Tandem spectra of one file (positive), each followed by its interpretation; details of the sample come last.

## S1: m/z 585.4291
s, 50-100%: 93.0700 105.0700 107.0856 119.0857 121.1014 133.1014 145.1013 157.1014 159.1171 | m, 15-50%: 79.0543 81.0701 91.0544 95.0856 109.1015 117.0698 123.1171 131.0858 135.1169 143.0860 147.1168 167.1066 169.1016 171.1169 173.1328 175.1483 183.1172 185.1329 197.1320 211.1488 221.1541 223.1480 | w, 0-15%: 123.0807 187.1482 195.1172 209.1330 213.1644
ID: [M+H]+ of C40H56O3; best candidate, uncertain: Antheraxanthin, CC(C=CC=C(C)C=CC1=C(C)CC(O)CC1(C)C)=CC=CC=C(C)C=CC=C(C)C=CC12OC1(C)CC(O)CC2(C)C. Likely class: Prenol lipids. RT 6.1 min.
Assigned peaks: 223.1480 C17H19+; 221.1541 C14H21O2+; 213.1644 C16H21+; 211.1488 C16H19+; 209.1330 C16H17+; 197.1320 C15H17+; 195.1172 C15H15+; 187.1482 C14H19+; 185.1329 C14H17+; 183.1172 C14H15+; 175.1483 C13H19+; 173.1328 C13H17+; 171.1169 C13H15+; 169.1016 C13H13+; 167.1066 C10H15O2+; 159.1171 C12H15+; 157.1014 C12H13+; 147.1168 C11H15+; 145.1013 C11H13+; 143.0860 C11H11+; 135.1169 C10H15+; 133.1014 C10H13+; 131.0858 C10H11+; 123.1171 C9H15+; 123.0807 C8H11O+; 121.1014 C9H13+; 119.0857 C9H11+; 117.0698 C9H9+; 109.1015 C8H13+; 107.0856 C8H11+; 105.0700 C8H9+; 95.0856 C7H11+; 93.0700 C7H9+; 91.0544 C7H7+; 81.0701 C6H9+; 79.0543 C6H7+
Candidates for C40H56O3 [M+H]+, with the chance of each: Antheraxanthin, CC(C=CC=C(C)C=CC1=C(C)CC(O)CC1(C)C)=CC=CC=C(C)C=CC=C(C)C=CC12OC1(C)CC(O)CC2(C)C: 52%; Flavoxanthin, CC(C=CC=C(C)C=CC1C(C)=CC(O)CC1(C)C)=CC=CC=C(C)C=CC=C(C)C1C=C2C(C)(C)CC(O)CC2(C)O1: 14%; CC(C=CC=C(C)C=CC1C(C)=CC(O)CC1(C)C)=CC=CC=C(C)C=CC=C(C)C=CC1(O)C(C)=CC(O)CC1(C)C: 7%; other: 27%

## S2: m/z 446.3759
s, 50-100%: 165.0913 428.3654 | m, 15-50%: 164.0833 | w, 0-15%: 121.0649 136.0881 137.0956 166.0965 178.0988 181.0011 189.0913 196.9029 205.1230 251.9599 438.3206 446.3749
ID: Formula candidates: C27H48N3O2+, score 0.64. Top candidate: [M+H]+ of C27H47N3O2. Under C27H48N3O2+: fragment formulas: 428.3654 C27H46N3O+, 205.1230 C13H17O2+, 165.0913 C10H13O2+. Precursor loses H2O to 428.3654. RT 5.9 min.

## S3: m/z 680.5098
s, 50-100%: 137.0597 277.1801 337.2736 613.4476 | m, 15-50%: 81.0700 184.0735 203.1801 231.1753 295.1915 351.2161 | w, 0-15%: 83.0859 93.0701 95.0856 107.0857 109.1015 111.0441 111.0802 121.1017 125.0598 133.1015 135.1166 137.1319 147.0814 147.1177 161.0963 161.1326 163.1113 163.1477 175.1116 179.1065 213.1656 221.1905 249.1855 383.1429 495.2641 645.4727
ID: Formula candidates: C39H70NO8+, score 0.83. Top candidate: [M+H]+ of C39H69NO8. Under C39H70NO8+: assigned ions: 645.4727 C39H65O7+, 613.4476 C38H61O6+, 351.2161 C20H31O5+, 337.2736 C21H37O3+, 295.1915 C17H27O4+, 277.1801 C17H25O3+, 249.1855 C16H25O2+, 231.1753 C16H23O+, 221.1905 C15H25O+, 203.1801 C15H23+, 175.1116 C12H15O+, 161.0963 C11H13O+, 137.0597 C8H9O2+, 135.1166 C10H15+, 121.1017 C9H13+, 111.0441 C6H7O2+, 109.1015 C8H13+, 95.0856 C7H11+, 81.0700 C6H9+. Precursor loses H2O + NH3 to 645.4727. RT 6.0 min.

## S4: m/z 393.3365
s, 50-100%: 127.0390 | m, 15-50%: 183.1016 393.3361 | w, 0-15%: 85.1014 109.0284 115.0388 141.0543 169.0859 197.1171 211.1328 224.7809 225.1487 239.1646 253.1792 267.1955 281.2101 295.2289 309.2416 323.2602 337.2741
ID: Fragments with one fitting formula: 127.0390 C6H7O3+, 115.0388 C5H7O3+, 109.0284 C6H5O2+, 85.1014 C6H13+. RT 6.2 min.

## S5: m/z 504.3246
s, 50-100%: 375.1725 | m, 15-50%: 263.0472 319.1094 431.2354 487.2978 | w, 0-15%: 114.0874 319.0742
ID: [M+NH4]+ of C29H43O4P; best candidate, uncertain: CC(C)(C)c1cc2c(c(C(C)(C)C)c1)OP(=O)(O)Oc1c(cc(C(C)(C)C)cc1C(C)(C)C)C2. RT 6.0 min.
Assigned peaks: 487.2978 C29H44O4P+; 431.2354 C25H36O4P+; 375.1725 C21H28O4P+; 319.1094 C17H20O4P+; 263.0472 C13H12O4P+
Candidates for C29H43O4P [M+NH4]+, with the chance of each: CC(C)(C)c1cc2c(c(C(C)(C)C)c1)OP(=O)(O)Oc1c(cc(C(C)(C)C)cc1C(C)(C)C)C2: 63%; other: 37%

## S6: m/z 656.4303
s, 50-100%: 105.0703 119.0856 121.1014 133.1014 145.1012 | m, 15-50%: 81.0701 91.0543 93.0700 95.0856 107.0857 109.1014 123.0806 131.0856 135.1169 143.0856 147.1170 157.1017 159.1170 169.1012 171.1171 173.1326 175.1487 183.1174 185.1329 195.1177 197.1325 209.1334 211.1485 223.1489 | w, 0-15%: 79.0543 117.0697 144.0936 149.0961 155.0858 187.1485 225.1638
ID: Formula candidates: C35H63NO8P+, score 0.33. Fragments with one fitting formula: 173.1326 C13H17+, 171.1171 C13H15+, 169.1012 C13H13+, 159.1170 C12H15+, 157.1017 C12H13+, 155.0858 C12H11+, 149.0961 C10H13O+, 147.1170 C11H15+, 145.1012 C11H13+, 143.0856 C11H11+, 135.1169 C10H15+, 133.1014 C10H13+, 131.0856 C10H11+, 123.0806 C8H11O+, 121.1014 C9H13+, 119.0856 C9H11+, 117.0697 C9H9+, 109.1014 C8H13+, 107.0857 C8H11+, 105.0703 C8H9+, 95.0856 C7H11+, 93.0700 C7H9+, 91.0543 C7H7+, 81.0701 C6H9+, 79.0543 C6H7+. RT 6.0 min.

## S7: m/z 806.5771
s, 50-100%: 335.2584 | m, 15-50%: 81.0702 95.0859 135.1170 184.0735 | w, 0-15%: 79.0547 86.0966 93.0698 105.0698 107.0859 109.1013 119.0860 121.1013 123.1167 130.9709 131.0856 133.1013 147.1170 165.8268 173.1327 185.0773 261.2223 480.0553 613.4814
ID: Fragments with one fitting formula: 147.1170 C11H15+, 135.1170 C10H15+, 133.1013 C10H13+, 121.1013 C9H13+, 109.1013 C8H13+, 107.0859 C8H11+, 105.0698 C8H9+, 95.0859 C7H11+, 93.0698 C7H9+, 86.0966 C5H12N+, 81.0702 C6H9+, 79.0547 C6H7+. RT 6.2 min.

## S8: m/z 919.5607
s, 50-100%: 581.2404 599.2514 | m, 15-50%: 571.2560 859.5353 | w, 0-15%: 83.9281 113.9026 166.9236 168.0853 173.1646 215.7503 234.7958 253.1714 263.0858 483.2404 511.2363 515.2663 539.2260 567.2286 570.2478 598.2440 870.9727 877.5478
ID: Best ion formula, uncertain: C55H75N4O8+. RT 5.9 min.
Assigned peaks: 877.5478 C53H73N4O7+; 859.5353 C53H71N4O6+; 599.2514 C33H35N4O7+; 581.2404 C33H33N4O6+; 571.2560 C32H35N4O6+; 483.2404 C29H31N4O3+

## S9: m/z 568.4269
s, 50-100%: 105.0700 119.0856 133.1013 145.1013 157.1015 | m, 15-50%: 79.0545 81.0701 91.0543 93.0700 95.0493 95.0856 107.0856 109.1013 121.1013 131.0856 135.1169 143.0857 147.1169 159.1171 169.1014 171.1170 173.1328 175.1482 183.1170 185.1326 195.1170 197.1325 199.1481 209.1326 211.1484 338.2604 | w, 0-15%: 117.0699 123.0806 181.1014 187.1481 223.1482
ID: Formula candidates: C38H54N3O+, score 0.36. Fragments with one fitting formula: 173.1328 C13H17+, 171.1170 C13H15+, 169.1014 C13H13+, 159.1171 C12H15+, 157.1015 C12H13+, 147.1169 C11H15+, 145.1013 C11H13+, 143.0857 C11H11+, 135.1169 C10H15+, 133.1013 C10H13+, 131.0856 C10H11+, 123.0806 C8H11O+, 121.1013 C9H13+, 119.0856 C9H11+, 117.0699 C9H9+, 109.1013 C8H13+, 107.0856 C8H11+, 105.0700 C8H9+, 95.0856 C7H11+, 95.0493 C6H7O+, 93.0700 C7H9+, 91.0543 C7H7+, 81.0701 C6H9+, 79.0545 C6H7+. RT 6.0 min.

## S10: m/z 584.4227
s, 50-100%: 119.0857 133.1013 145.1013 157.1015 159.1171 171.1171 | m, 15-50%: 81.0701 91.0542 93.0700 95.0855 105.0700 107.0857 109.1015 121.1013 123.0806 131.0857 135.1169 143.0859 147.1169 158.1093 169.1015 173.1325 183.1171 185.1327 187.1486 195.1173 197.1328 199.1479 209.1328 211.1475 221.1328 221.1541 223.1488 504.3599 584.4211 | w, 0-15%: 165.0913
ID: Formula candidates: C36H59NO3P+, score 0.09. Fragments with one fitting formula: 173.1325 C13H17+, 171.1171 C13H15+, 169.1015 C13H13+, 165.0913 C10H13O2+, 159.1171 C12H15+, 157.1015 C12H13+, 147.1169 C11H15+, 145.1013 C11H13+, 143.0859 C11H11+, 135.1169 C10H15+, 133.1013 C10H13+, 131.0857 C10H11+, 123.0806 C8H11O+, 121.1013 C9H13+, 119.0857 C9H11+, 109.1015 C8H13+, 107.0857 C8H11+, 105.0700 C8H9+, 95.0855 C7H11+, 93.0700 C7H9+, 91.0542 C7H7+, 81.0701 C6H9+. RT 5.8 min.

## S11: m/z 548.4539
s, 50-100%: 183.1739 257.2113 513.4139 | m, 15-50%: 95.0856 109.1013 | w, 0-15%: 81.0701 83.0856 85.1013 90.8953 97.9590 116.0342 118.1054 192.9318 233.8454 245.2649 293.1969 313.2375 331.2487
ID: [M+NH4]+ of C30H58O7; a weak lead is CCCCCCCCCCCC(=O)OCC(O)COCC(CO)OC(=O)CCCCCCCCCCC or something close to it. Likely class: Glycerolipids. RT 6.1 min.
Assigned peaks: 513.4139 C30H57O6+; 331.2487 C18H35O5+; 293.1969 C14H29O6+; 257.2113 C15H29O3+; 183.1739 C12H23O+; 109.1013 C8H13+; 95.0856 C7H11+; 85.1013 C6H13+; 83.0856 C6H11+; 81.0701 C6H9+
Candidates for C30H58O7 [M+NH4]+, with the chance of each: CCCCCCCCCCCC(=O)OCC(O)COCC(O)COC(=O)CCCCCCCCCCC: 8%; CCCCCCCCCCCC(=O)OC(CO)COCC(CO)OC(=O)CCCCCCCCCCC: 6%; CCCCCCCCCCCC(=O)OCC(O)COCC(CO)OC(=O)CCCCCCCCCCC: 5%; CC(C)CCCCCCCCC(=O)OCC(O)COCC(O)COC(=O)CCCCCCCCC(C)C (in silico): 4%; other: 77%

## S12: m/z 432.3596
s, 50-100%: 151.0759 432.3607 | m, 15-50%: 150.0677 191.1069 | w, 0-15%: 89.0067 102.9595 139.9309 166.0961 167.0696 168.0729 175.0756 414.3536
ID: Formula candidates: C26H46N3O2+, score 0.48. Fragments with one fitting formula: 151.0759 C9H11O2+. RT 5.9 min.

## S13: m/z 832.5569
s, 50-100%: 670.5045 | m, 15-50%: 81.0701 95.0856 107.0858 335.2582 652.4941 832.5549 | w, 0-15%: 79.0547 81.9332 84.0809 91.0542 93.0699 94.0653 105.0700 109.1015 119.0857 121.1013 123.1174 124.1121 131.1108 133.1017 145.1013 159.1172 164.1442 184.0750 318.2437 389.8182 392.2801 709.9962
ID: Precursor loses C6H10O5 to 670.5045, C6H12O6 to 652.4941. Fragments with one fitting formula: 159.1172 C12H15+, 133.1017 C10H13+, 124.1121 C8H14N+, 121.1013 C9H13+, 109.1015 C8H13+, 107.0858 C8H11+, 105.0700 C8H9+, 95.0856 C7H11+, 94.0653 C6H8N+, 93.0699 C7H9+, 84.0809 C5H10N+, 81.0701 C6H9+, 79.0547 C6H7+. RT 6.1 min.

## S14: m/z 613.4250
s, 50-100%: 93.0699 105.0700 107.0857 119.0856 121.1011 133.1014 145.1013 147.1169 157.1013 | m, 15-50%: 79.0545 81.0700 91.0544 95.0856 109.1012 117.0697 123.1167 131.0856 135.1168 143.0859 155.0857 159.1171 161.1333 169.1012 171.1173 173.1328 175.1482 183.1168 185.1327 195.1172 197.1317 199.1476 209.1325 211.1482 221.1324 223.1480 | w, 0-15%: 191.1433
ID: Best ion formula, uncertain: C41H57O4+. RT 6.0 min.
Assigned peaks: 223.1480 C17H19+; 221.1324 C17H17+; 211.1482 C16H19+; 209.1325 C16H17+; 199.1476 C15H19+; 197.1317 C15H17+; 195.1172 C15H15+; 191.1433 C13H19O+; 185.1327 C14H17+; 183.1168 C14H15+; 175.1482 C13H19+; 173.1328 C13H17+; 171.1173 C13H15+; 169.1012 C13H13+; 161.1333 C12H17+; 159.1171 C12H15+; 157.1013 C12H13+; 155.0857 C12H11+; 147.1169 C11H15+; 145.1013 C11H13+; 143.0859 C11H11+; 135.1168 C10H15+; 133.1014 C10H13+; 131.0856 C10H11+; 123.1167 C9H15+; 121.1011 C9H13+; 119.0856 C9H11+; 117.0697 C9H9+; 109.1012 C8H13+; 107.0857 C8H11+; 105.0700 C8H9+; 95.0856 C7H11+; 93.0699 C7H9+; 91.0544 C7H7+; 81.0700 C6H9+; 79.0545 C6H7+

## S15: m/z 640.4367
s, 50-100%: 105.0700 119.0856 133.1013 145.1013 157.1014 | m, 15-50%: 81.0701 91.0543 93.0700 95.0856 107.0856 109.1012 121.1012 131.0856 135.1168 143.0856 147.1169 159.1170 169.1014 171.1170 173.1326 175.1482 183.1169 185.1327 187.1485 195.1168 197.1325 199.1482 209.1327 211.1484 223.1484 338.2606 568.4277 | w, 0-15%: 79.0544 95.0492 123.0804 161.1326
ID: Best ion formula, uncertain: C42H58NO4+. RT 6.0 min.
Assigned peaks: 568.4277 C40H56O2+•; 338.2606 C24H34O+•; 223.1484 C17H19+; 211.1484 C16H19+; 209.1327 C16H17+; 199.1482 C15H19+; 197.1325 C15H17+; 195.1168 C15H15+; 187.1485 C14H19+; 185.1327 C14H17+; 183.1169 C14H15+; 175.1482 C13H19+; 173.1326 C13H17+; 171.1170 C13H15+; 169.1014 C13H13+; 161.1326 C12H17+; 159.1170 C12H15+; 157.1014 C12H13+; 147.1169 C11H15+; 145.1013 C11H13+; 143.0856 C11H11+; 135.1168 C10H15+; 133.1013 C10H13+; 131.0856 C10H11+; 123.0804 C8H11O+; 121.1012 C9H13+; 119.0856 C9H11+; 109.1012 C8H13+; 107.0856 C8H11+; 105.0700 C8H9+; 95.0856 C7H11+; 95.0492 C6H7O+; 93.0700 C7H9+; 91.0543 C7H7+; 81.0701 C6H9+; 79.0544 C6H7+

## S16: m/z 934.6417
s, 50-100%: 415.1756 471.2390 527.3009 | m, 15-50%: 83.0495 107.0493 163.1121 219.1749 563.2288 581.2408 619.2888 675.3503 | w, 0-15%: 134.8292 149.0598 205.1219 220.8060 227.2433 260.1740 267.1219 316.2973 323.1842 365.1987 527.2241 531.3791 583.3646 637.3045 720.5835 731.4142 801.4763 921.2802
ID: Likely CC(C)(C)c1cc(CCC(=O)OCC(CO)(COC(=O)CCc2cc(C(C)(C)C)c(O)c(C(C)(C)C)c2)COC(=O)CCc2cc(C(C)(C)C)c(O)c(C(C)(C)C)c2)cc(C(C)(C)C)c1O (C56H84O10, [M+NH4]+). RT 6.0 min.
Assigned peaks: 583.3646 C35H51O7+; 581.2408 C32H37O10+; 527.3009 C31H43O7+; 471.2390 C27H35O7+; 415.1756 C23H27O7+; 267.1219 C14H19O5+; 219.1749 C15H23O+ (piece *Cc1cc(C(C)(C)C)c(O)c(C(C)(C)C)c1); 163.1121 C11H15O+; 149.0598 C9H9O2+; 107.0493 C7H7O+ hydroxybenzyl; 83.0495 C5H7O+
Candidates for C56H84O10 [M+NH4]+, with the chance of each: CC(C)(C)c1cc(CCC(=O)OCC(CO)(COC(=O)CCc2cc(C(C)(C)C)c(O)c(C(C)(C)C)c2)COC(=O)CCc2cc(C(C)(C)C)c(O)c(C(C)(C)C)c2)cc(C(C)(C)C)c1O: 74%; other: 26%

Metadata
Organism: Cucumis melo
Instrument: Q Exactive
Material: leaf 4
Treatment: Pseudomonas 1606
Project: bacterized plants
Accession: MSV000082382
